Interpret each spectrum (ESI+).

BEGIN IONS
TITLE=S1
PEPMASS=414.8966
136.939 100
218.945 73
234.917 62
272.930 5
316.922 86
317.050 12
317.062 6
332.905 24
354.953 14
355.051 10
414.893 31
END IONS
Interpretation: Reads as inorganic or metal-containing ion. Elutes at 0.5 min.

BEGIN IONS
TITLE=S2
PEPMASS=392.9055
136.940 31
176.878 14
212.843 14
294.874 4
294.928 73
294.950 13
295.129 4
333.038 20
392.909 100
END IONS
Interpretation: Reads as inorganic or metal-containing ion. Elutes at 0.5 min.

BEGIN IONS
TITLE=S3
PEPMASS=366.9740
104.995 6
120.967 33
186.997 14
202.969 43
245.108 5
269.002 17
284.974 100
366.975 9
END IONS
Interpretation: Reads as inorganic or metal-containing ion. Elutes at 0.5 min.

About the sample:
Organism or sample type: Homo sapiens
Clinical group: bipolar disorder (type I)
Material: fasted plasma
Method: positive mode QTOF
Title: Metabolomics Workbench ST000664 - GNPS - Nutritional Psychiatric Illness Studies
